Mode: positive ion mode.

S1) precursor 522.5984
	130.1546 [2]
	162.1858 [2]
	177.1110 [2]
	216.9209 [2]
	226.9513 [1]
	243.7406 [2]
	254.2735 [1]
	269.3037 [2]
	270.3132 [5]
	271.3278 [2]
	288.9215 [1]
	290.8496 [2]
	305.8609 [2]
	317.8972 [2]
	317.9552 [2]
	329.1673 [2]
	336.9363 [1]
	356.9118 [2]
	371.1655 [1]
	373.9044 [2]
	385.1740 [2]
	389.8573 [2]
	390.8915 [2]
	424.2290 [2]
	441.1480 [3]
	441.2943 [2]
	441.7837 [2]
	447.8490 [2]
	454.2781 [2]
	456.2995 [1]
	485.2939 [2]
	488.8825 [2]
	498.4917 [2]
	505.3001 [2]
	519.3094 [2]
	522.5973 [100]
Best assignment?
Ion formula probably C36H76N+. Retention time: 1.0 min.

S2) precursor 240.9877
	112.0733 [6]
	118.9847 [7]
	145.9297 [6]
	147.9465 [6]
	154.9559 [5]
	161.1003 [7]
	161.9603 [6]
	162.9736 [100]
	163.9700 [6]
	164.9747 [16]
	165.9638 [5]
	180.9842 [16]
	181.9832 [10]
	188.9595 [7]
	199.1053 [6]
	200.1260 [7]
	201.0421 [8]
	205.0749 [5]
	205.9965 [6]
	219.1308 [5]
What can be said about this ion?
Reads as inorganic or metal-containing ion. A better scan would help confirm this. Estimated probability 0.74. Retention time: 1.0 min.

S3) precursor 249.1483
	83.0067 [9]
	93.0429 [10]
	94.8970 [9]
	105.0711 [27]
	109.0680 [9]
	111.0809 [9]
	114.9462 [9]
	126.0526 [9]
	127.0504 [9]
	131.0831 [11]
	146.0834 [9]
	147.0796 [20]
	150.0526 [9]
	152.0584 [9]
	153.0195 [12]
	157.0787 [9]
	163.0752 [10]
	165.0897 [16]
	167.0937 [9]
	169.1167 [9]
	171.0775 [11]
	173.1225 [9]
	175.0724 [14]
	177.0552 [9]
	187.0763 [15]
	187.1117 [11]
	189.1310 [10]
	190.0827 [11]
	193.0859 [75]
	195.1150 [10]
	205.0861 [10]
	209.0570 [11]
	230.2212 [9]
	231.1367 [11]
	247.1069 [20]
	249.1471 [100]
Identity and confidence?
The ion is C15H21O3+. Retention time: 2.8 min.

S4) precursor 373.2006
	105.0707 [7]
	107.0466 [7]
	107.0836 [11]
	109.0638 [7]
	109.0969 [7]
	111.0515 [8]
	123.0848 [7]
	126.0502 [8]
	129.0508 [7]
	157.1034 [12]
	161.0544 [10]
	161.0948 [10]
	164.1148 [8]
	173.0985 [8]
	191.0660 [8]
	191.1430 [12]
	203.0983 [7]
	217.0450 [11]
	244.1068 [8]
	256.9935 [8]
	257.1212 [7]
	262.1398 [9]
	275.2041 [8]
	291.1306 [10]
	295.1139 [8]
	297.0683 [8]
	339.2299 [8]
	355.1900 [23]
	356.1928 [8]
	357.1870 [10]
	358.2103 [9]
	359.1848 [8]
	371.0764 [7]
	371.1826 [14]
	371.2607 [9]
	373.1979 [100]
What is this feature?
Ion formula probably C20H30NaO5+. A better scan would help confirm this. Retention time: 3.1 min.

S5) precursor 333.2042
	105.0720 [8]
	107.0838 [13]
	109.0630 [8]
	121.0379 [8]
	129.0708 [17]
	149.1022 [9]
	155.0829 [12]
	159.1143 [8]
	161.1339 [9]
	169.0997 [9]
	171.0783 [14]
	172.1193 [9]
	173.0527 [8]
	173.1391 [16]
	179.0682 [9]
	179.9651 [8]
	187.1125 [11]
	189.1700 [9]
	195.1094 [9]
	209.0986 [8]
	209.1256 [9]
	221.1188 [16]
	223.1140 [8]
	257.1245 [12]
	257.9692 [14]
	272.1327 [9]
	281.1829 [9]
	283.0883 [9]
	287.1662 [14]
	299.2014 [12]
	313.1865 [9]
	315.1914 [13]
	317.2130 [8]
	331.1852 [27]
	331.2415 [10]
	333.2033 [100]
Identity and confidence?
Ion formula probably C20H29O4+. A better scan would help confirm this. Retention time: 3.5 min.

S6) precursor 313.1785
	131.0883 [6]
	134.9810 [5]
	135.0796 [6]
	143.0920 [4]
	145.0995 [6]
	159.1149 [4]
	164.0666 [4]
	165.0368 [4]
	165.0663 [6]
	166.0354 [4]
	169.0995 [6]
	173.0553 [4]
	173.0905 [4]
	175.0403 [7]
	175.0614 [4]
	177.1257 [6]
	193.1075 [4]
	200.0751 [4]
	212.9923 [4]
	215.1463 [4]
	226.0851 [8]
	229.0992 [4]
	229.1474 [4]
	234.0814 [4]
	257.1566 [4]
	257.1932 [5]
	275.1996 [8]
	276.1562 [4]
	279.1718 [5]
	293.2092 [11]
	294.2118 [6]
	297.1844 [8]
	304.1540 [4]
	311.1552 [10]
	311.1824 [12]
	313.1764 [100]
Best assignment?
The ion is C18H26NaO3+. Another ion of the same compound would help confirm this. Retention time: 3.6 min.

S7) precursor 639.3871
	173.0920 [3]
	176.9836 [5]
	191.1020 [5] [C10H16NaO2+]
	193.0659 [3]
	199.0966 [4]
	243.1441 [4]
	252.0407 [4]
	271.1715 [3]
	289.1107 [3]
	309.1487 [3]
	310.0341 [3]
	324.6796 [3]
	325.1801 [3]
	327.1532 [4] [C18H24NaO4+]
	329.1236 [3]
	329.1736 [6]
	331.1873 [100]
	332.1916 [27]
	333.1994 [17]
	334.2053 [4]
	335.0999 [3]
	335.1822 [72]
	336.1870 [3]
	336.2466 [3]
	351.1877 [4]
	355.1868 [7]
	357.2009 [9] [C20H30NaO4+]
	358.2018 [4]
	359.2144 [3]
	360.6616 [3]
	373.2063 [3]
	430.0694 [3]
	441.7538 [4]
	449.2437 [3]
	537.3135 [3]
	562.2689 [3]
Identity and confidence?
Ion formula probably C36H56NaO8+. Estimated probability 0.87. Retention time: 3.9 min.

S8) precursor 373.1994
	145.0987 [27]
	148.1230 [26]
	150.1330 [25]
	156.1073 [26]
	159.0761 [26] [C9H12NaO+]
	177.1275 [23] [C12H17O+]
	191.0672 [46] [C9H12NaO3+]
	195.0677 [26]
	200.0947 [26]
	203.0730 [28]
	211.1063 [25]
	228.1512 [27]
	231.1794 [25]
	233.1535 [25]
	237.1086 [23] [C11H18NaO4+]
	243.1161 [23]
	249.1390 [24]
	257.1256 [47]
	271.1714 [29] [C18H23O2+]
	277.1657 [23]
	285.1124 [89] [C15H18NaO4+ (loss of C5H12O)]
	289.2459 [23]
	291.1912 [25] [C16H28NaO3+ (loss of C4H2O2)]
	293.2122 [34] [C18H29O3+ (loss of C2HNaO2)]
	297.1803 [28] [C18H26NaO2+ (loss of C2H4O3)]
	310.6932 [31]
	315.2422 [28]
	317.1685 [44] [C17H26NaO4+ (loss of C3H4O)]
	317.1963 [26]
	317.2631 [27]
	331.1499 [56] [C17H24NaO5+ (loss of C3H6)]
	332.1525 [31]
	340.1766 [24]
	371.1743 [31]
	371.2233 [49]
	373.2027 [100] [C20H30NaO5+ (precursor)]
Best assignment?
Ion formula probably C20H30NaO5+. Estimated probability 0.69. Retention time: 4.2 min.
Structure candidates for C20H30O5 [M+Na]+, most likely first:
0.25 Andrographolide, C=C1CCC2C(C)(CO)C(O)CCC2(C)C1CC=C1C(=O)OCC1O
0.75 something else

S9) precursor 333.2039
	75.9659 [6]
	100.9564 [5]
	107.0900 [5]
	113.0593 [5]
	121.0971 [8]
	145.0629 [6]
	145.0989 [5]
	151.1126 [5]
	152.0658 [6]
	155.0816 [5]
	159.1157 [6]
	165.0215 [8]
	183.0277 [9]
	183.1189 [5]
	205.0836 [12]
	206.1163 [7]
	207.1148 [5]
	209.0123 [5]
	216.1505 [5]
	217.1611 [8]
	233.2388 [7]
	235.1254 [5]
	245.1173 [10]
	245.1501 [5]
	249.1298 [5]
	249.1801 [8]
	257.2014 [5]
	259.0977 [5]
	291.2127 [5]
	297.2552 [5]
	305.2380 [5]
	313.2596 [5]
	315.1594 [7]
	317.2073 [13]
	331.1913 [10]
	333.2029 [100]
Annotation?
Ion formula probably C18H30NaO4+. Another ion of the same compound would help confirm this. Retention time: 4.5 min.

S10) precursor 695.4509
	359.2192 [100]
	360.2221 [23]
	361.2325 [10] [C20H34NaO4+]
	362.2358 [3]
What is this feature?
Ion formula probably C40H64NaO8+. Estimated probability 0.81. Retention time: 4.7 min.

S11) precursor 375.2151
	105.0710 [1] [C8H9+]
	107.0497 [3] [C7H7O+]
	131.0939 [1]
	137.0622 [2]
	155.1057 [2]
	161.1319 [1] [C12H17+]
	165.0936 [1]
	167.1091 [1]
	197.1301 [1]
	199.1107 [2]
	205.1231 [1] [C13H17O2+]
	215.1450 [1] [C15H19O+]
	217.1241 [1] [C14H17O2+]
	217.1617 [2]
	227.1411 [1] [C14H20NaO+]
	232.1458 [1]
	234.1592 [2]
	237.1639 [1]
	245.1084 [1]
	248.1631 [1]
	275.2065 [2]
	289.1771 [4]
	290.1818 [2]
	294.1727 [2]
	295.1479 [1] [C14H24NaO5+ (loss of C6H8)]
	309.7469 [1]
	311.1696 [2]
	317.3129 [2]
	329.2223 [1]
	333.2079 [1] [C20H29O4+ (loss of H3NaO)]
	358.2107 [2]
	359.2200 [2]
	359.2533 [2]
	369.2199 [1]
	373.1992 [5]
	375.2142 [100] [C20H32NaO5+ (precursor)]
Best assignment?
Ion formula probably C20H32NaO5+. Another ion of the same compound would help confirm this. Estimated probability 0.51. Retention time: 4.8 min.

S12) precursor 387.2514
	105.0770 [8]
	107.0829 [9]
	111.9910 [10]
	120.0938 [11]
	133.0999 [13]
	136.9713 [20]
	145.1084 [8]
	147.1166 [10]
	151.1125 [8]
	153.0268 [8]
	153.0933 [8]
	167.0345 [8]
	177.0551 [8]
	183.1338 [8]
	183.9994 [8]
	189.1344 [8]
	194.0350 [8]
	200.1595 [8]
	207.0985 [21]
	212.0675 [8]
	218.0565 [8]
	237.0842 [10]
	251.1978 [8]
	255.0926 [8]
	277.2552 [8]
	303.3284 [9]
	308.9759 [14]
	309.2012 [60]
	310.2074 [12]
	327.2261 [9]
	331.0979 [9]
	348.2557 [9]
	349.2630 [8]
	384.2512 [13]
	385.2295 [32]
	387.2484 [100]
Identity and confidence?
The ion is C22H36NaO4+. A better scan would help confirm this. Retention time: 5.0 min.

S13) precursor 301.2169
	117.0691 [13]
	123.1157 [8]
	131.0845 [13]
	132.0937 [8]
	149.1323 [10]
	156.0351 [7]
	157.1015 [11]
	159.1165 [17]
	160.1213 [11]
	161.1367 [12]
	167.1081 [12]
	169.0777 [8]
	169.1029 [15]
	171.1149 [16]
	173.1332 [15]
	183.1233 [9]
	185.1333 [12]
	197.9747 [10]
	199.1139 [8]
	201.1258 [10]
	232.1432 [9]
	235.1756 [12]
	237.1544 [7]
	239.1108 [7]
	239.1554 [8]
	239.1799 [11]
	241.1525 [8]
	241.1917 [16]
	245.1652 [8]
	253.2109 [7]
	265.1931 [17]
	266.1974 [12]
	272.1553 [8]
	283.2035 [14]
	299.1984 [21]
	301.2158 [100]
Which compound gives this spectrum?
Ion formula probably C20H29O2+. Retention time: 5.1 min.

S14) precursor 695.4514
	318.2425 [2]
	359.2194 [100]
	360.2221 [21]
	361.2323 [10] [C20H34NaO4+]
	362.2327 [3]
	363.2129 [25]
	364.2154 [3]
Annotation?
Ion formula probably C40H64NaO8+. Estimated probability 0.81. Retention time: 5.2 min.

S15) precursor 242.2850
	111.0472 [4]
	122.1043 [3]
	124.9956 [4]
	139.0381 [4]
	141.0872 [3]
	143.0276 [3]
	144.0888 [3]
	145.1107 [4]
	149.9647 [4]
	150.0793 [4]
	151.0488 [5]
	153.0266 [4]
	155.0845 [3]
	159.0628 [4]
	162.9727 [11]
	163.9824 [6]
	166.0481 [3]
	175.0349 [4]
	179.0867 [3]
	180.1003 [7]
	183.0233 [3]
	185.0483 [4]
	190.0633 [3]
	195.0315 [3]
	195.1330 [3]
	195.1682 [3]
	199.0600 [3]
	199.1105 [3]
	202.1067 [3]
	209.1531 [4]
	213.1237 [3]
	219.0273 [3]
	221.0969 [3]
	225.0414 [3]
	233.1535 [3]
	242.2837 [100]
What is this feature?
Ion formula probably C16H36N+. A better scan would help confirm this. Retention time: 5.3 min.

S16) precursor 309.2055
	71.0254 [6]
	95.0483 [10]
	105.0687 [6]
	107.0818 [6]
	109.0971 [6]
	128.0627 [6]
	129.0669 [6]
	132.0870 [6]
	133.0701 [6]
	135.1166 [6] [C10H15+]
	139.0429 [6]
	145.0978 [9]
	147.1172 [6] [C11H15+]
	157.1145 [6]
	159.1174 [7] [C12H15+]
	163.0765 [6]
	176.0741 [6]
	178.0603 [6]
	179.0676 [100] [C8H12NaO3+]
	180.0732 [7]
	189.0223 [8]
	200.1483 [6]
	218.0536 [6]
	220.1009 [7]
	229.1595 [6]
	241.1188 [6]
	248.1443 [7]
	256.9557 [6]
	257.1439 [6]
	263.1401 [6]
	269.1924 [6]
	274.1902 [7]
	277.1427 [6]
	281.2396 [6]
	291.0734 [6]
	309.2028 [16] [C16H30NaO4+ (precursor)]
Annotation?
Likely formula C16H30O4 ([M+Na]+, ion C16H30NaO4+). A better scan would help confirm this. Estimated probability 0.74. Retention time: 5.4 min.

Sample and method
Source: Cyanobacteria
Instrument: maXis
Preparation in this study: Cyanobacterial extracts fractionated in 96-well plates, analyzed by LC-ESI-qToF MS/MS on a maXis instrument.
Method: LC-ESI-qToF MS/MS, maXis
Dataset: Cyanobacteria
MassIVE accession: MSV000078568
